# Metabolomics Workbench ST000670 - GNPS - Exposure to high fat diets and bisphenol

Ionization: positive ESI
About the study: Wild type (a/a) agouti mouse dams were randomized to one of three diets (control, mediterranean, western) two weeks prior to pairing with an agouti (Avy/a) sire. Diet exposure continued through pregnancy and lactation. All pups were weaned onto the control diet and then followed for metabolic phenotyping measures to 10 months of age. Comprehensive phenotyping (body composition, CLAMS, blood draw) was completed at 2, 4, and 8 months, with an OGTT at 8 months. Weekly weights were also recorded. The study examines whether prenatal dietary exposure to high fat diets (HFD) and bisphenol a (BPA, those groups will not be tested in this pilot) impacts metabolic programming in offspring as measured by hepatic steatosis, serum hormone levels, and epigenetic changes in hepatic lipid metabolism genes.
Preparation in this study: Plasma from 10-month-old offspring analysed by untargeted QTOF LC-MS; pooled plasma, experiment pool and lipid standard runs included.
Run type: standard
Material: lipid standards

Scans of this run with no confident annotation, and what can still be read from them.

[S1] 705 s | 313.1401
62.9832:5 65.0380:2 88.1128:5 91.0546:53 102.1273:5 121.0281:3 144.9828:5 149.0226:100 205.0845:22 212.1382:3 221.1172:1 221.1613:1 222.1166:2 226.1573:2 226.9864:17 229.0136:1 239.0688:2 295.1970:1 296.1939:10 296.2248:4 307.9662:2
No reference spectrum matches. Ranked ion formulas (unconfirmed): C14H21N2O6+ (57% of fragment height). Fragments with one fitting formula: 91.0546 C7H7+, 88.1128 C5H14N+. Commonly read as 91.0546 (benzyl or tropylium), though other structures fit.

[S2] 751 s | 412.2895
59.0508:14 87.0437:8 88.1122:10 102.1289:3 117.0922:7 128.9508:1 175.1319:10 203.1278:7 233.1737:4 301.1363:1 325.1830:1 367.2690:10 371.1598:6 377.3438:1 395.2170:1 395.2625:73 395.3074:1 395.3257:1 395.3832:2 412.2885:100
Best ion formula, uncertain: C19H42NO8+. Confidence 0.55.
Peaks: 87.0437 = C4H7O2+; 175.1319 = C9H19O3+; 203.1278 = C10H19O4+; 233.1737 = C12H25O4+ (loss of C7H17NO4); 367.2690 = C18H39O7+ (loss of CH3NO); 395.2625 = C19H39O8+ (loss of NH3); 412.2885 = C19H42NO8+ (precursor)
Ranked candidates for C19H38O8 [M+NH4]+: CC(O)COC(C)COC(C)COC(C)COC(C)COC(C)COC=O (in silico), p=12%; not listed, p=88%

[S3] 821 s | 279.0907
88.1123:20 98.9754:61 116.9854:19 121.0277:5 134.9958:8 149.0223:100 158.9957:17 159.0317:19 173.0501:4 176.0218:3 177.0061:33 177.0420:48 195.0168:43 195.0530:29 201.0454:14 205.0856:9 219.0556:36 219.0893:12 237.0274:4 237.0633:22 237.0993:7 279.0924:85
Likely calcium adduct ion: CaC10H23O4S+. Confidence 0.68.

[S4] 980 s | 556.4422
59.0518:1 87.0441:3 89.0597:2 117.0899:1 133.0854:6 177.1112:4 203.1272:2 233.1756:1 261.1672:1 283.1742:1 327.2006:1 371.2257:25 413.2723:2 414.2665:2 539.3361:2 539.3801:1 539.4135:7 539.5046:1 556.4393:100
Tentatively Octaethylene glycol monododecyl ether, CCCCCCCCCCCCOCCOCCOCCOCCOCCOCCOCCOCCO or a related isomer (C28H58O9, [M+NH4]+). Class: Organooxygen compounds. Confidence 0.51.
Peaks: 87.0441 = C4H7O2+; 89.0597 = C4H9O2+; 133.0854 = C6H13O3+; 177.1112 = C8H17O4+; 203.1272 = C10H19O4+; 283.1742 = C12H27O7+; 371.2257 = C16H35O9+ (loss of C12H27N); 413.2723 = C19H41O9+ (loss of C9H21N); 414.2665 = C18H40NO9+ (loss of C10H22); 539.4135 = C28H59O9+ (loss of NH3); 556.4393 = C28H62NO9+ (precursor)
Ranked candidates for C28H58O9 [M+NH4]+: Octaethylene glycol monododecyl ether, CCCCCCCCCCCCOCCOCCOCCOCCOCCOCCOCCOCCO, p=40%; not listed, p=60%

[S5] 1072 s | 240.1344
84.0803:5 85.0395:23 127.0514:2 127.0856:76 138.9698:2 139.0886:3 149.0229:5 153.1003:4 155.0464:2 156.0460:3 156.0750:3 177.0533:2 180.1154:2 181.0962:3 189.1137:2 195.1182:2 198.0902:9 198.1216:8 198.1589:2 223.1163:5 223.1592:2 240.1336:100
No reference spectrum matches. Ranked ion formulas (unconfirmed): C11H18N3O3+ (40% of fragment height). Fragments with one fitting formula: 85.0395 C3H5N2O+, 84.0803 C5H10N+.

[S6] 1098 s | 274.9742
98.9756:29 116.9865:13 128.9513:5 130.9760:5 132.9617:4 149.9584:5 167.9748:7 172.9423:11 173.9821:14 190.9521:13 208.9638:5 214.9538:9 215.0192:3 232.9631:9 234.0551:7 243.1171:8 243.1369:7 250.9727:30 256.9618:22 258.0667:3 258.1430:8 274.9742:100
Likely inorganic or metal-containing ion. Confidence 0.65.

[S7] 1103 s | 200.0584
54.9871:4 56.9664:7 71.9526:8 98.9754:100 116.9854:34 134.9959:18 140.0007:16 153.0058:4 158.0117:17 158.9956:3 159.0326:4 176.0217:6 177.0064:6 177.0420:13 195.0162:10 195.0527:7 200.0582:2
Likely calcium adduct ion: CaC7H14NO3+. Confidence 0.80.
